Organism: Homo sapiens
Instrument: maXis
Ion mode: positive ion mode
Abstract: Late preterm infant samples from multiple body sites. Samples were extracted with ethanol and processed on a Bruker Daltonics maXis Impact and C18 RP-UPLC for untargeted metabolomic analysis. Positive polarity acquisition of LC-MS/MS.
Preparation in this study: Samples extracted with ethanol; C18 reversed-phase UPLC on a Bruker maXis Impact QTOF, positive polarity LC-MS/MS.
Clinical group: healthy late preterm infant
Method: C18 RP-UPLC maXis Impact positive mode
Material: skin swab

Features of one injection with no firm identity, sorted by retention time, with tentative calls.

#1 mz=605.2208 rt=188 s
167.069 2,
219.101 1,
249.112 11,
250.115 3,
251.119 1,
291.122 2,
293.134 1,
320.096 1,
329.111 1 "C11H21O11+",
337.101 2 "C9H21O13+",
365.135 3 "C20H22NaO5+",
366.137 1,
477.144 1 "C23H25O11+",
495.154 4,
496.158 1,
521.187 2,
521.684 1,
537.165 1,
590.192 1,
602.208 1,
602.710 1,
605.220 100 "C28H38NaO13+ precursor"
-> [M+Na]+ of C28H38O13; a weak lead is COc1cc(C2c3c(cc(OC)c(OC)c3O)CC(CO)C2COC2OC(CO)C(O)C(O)C2O)cc(OC)c1O or something close to it.
Possible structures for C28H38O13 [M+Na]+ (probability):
  0.30 Lyoniresinol 9'-glucoside, COc1cc(C2c3c(cc(OC)c(O)c3OC)CC(CO)C2COC2OC(CO)C(O)C(O)C2O)cc(OC)c1O
  0.13 Lyoniresinol 9-glucoside, COc1cc(C2c3c(cc(OC)c(O)c3OC)CC(COC3OC(CO)C(O)C(O)C3O)C2CO)cc(OC)c1O
  0.08 COc1cc(C2c3c(cc(OC)c(OC)c3O)CC(CO)C2COC2OC(CO)C(O)C(O)C2O)cc(OC)c1O
  0.08 COc1cc(C2c3cc(OC)c(OC4OC(CO)C(O)C(O)C4O)c(OC)c3CC(CO)C2CO)cc(OC)c1O
  0.41 other

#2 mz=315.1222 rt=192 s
95.049 1,
105.034 32 "C7H5O+",
106.037 3,
149.011 1,
149.060 100 "C9H9O2+",
150.062 10,
151.038 1
-> Tentatively Diethylene glycol dibenzoate, O=C(OCCOCCOC(=O)c1ccccc1)c1ccccc1 (C18H18O5, [M+H]+). This scan alone may not settle the call.
Possible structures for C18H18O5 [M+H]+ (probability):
  0.66 Diethylene glycol dibenzoate, O=C(OCCOCCOC(=O)c1ccccc1)c1ccccc1
  0.34 other

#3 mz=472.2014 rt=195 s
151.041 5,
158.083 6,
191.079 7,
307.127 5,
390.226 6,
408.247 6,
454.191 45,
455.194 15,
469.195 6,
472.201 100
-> Neutral losses: H2O to 454.191. No formula scored well. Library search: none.

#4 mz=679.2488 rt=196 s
181.050 5 "C9H9O4+",
307.150 1,
323.144 2,
337.105 41,
338.107 11,
339.109 3,
363.138 2,
365.136 100,
366.140 25,
367.141 2,
367.168 2,
367.210 2,
369.228 1,
676.209 1
-> Ion formula probably C38H40NaO10+. This ion alone may not settle the call.

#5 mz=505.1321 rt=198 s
149.064 3,
162.029 5,
181.049 17,
182.049 5,
249.105 3,
263.083 4,
267.155 5,
291.040 5,
337.109 7,
365.081 8 "C15H18NaO9+",
505.131 100 "C22H26NaO12+ precursor"
-> [M+Na]+ of C22H26O12; a weak lead is COc1cc(OC2OC(COC(=O)c3cc(OC)c(O)c(OC)c3)C(O)C(O)C2O)ccc1O or something close to it.
Possible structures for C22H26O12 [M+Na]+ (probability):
  0.18 4-Hydroxy-2-methoxyphenol 1-O-(6-O-syringoyl)glucoside, COc1cc(O)ccc1OC1OC(COC(=O)c2cc(OC)c(O)c(OC)c2)C(O)C(O)C1O
  0.07 COc1cc(OC2OC(COC(=O)c3cc(OC)c(O)c(OC)c3)C(O)C(O)C2O)ccc1O
  0.75 other

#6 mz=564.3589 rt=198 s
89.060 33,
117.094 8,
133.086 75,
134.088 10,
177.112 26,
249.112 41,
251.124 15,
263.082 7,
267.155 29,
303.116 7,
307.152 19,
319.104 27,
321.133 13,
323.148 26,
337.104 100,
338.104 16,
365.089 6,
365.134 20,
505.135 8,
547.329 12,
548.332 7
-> [M+NH4]+ of C24H50O13, probably dodecaethylene glycol, OCCOCCOCCOCCOCCOCCOCCOCCOCCOCCOCCOCCO.

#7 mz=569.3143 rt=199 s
145.065 1 "C10H9O+",
167.070 1,
181.051 4 "C9H9O4+",
219.101 1,
233.120 1 "C14H17O3+",
249.111 13,
250.114 2,
267.156 6,
268.167 1,
291.036 1,
301.134 1,
307.136 1,
323.145 5,
325.204 1,
337.103 4,
569.313 100 "C24H50NaO13+ precursor"
-> Tentatively dodecaethylene glycol, OCCOCCOCCOCCOCCOCCOCCOCCOCCOCCOCCOCCO (C24H50O13, [M+Na]+). This ion alone may not settle the call.

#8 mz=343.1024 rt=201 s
81.034 2,
97.031 3,
105.034 45 "C7H5O+",
106.037 5,
110.040 4,
123.047 3,
125.026 2,
137.064 2,
140.047 13,
153.056 8 "C8H9O3+",
163.074 44 "C10H11O2+",
164.079 4,
165.082 2,
181.049 100 "C9H9O4+",
182.053 11,
199.061 3,
225.111 3,
267.160 3,
341.196 4
-> [M+H-H2O]+ of C15H20O10; a weak lead is COc1cc(C(=O)OCC2OC(O)C(O)C(O)C2O)cc(OC)c1O or something close to it.
Possible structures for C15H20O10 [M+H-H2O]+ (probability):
  0.30 COc1cc(C(=O)OCC2OC(O)C(O)C(O)C2O)cc(OC)c1O
  0.08 Benzoic acid + 1O, 2MeO, O-Hex, COc1cc(C(=O)OC2OC(CO)C(O)C(O)C2O)cc(OC)c1O
  0.05 COc1cc(C(=O)OC2C(O)OC(CO)C(O)C2O)cc(OC)c1O
  0.04 COc1cc(C(=O)OC2C(O)C(O)OC(CO)C2O)cc(OC)c1O (in silico)
  0.53 other

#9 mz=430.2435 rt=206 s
84.083 2,
99.042 4,
102.092 7 "C5H12NO+",
115.040 16 "C5H7O3+ (piece *C(=O)CCC(=O)OC)",
123.117 17 "C9H15+",
124.123 3,
151.032 2,
159.065 31 "C7H11O4+ (piece *CCOC(=O)CCC(=O)OC)",
160.073 3,
176.092 7 "C7H14NO4+",
181.047 3,
216.122 100 "C10H18NO4+",
217.126 12,
229.072 3,
242.138 7 "C12H20NO4+",
245.068 6 "C10H13O7+",
247.086 3,
283.121 2,
301.103 4,
301.132 6 "C14H21O7+",
319.108 3,
430.241 11 "C21H36NO8+ precursor"
-> [M+H]+ of C21H35NO8, probably COC(=O)CCC(=O)OCCN1C(C)(C)CC(OC(=O)CCC(=O)OC)CC1(C)C. Class: Carboxylic acids and derivatives.
Possible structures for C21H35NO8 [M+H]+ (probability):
  0.77 COC(=O)CCC(=O)OCCN1C(C)(C)CC(OC(=O)CCC(=O)OC)CC1(C)C
  0.23 other

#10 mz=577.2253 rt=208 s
167.070 2 "C9H11O3+",
168.072 1,
243.085 1,
261.044 1 "C6H13O11+",
261.110 1,
263.126 1,
265.139 2 "C13H22NaO4+",
267.156 14 "C13H24NaO4+",
268.159 1,
297.102 1,
307.150 2,
314.107 1,
317.070 1,
337.106 8 "C18H18NaO5+",
338.107 1,
365.136 2 "C20H22NaO5+",
366.137 1,
442.173 1,
445.184 2 "C22H30NaO8+",
479.156 2,
562.222 1,
577.225 100 "C27H38NaO12+ precursor"
-> Ion formula probably C27H38NaO12+.
Possible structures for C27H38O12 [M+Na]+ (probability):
  0.44 Ssioriside, COc1cc(CC(CO)C(COC2OCC(O)C(O)C2O)Cc2cc(OC)c(O)c(OC)c2)cc(OC)c1O
  0.56 other

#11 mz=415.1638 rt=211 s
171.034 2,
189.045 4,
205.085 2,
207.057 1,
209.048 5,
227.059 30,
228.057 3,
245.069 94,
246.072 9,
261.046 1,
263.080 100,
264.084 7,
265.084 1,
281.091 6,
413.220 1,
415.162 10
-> Ion formula probably C19H27O10+. Possibly formed in the source. Some main peaks are unassigned, so the spectrum may be mixed.

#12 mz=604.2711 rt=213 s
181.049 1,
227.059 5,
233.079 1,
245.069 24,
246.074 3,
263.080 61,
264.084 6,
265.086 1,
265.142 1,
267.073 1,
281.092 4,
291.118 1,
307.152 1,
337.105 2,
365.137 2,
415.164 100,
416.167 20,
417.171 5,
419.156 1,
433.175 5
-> Ion formula probably C30H39N5NaO7+. This ion alone may not settle the call.

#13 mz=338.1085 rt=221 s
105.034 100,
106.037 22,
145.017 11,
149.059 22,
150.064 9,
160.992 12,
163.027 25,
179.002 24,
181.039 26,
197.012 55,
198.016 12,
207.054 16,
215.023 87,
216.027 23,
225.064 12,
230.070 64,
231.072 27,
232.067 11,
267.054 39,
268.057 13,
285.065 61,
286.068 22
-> No formula scored well. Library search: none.

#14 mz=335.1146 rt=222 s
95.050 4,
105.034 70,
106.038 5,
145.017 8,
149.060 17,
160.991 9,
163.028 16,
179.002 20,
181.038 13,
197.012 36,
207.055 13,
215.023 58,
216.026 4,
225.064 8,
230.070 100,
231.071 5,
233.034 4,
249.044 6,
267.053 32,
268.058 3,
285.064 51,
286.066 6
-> Likely metal adduct ion.

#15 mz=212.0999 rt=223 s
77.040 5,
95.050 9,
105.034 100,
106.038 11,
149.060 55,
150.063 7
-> [M+H]+ of C11H14O4, probably 2-(2-Hydroxyethoxy)ethyl benzoate, O=C(OCCOCCO)c1ccccc1. Class: Benzene and substituted derivatives. What was isolated is the M+1 isotope of that ion.
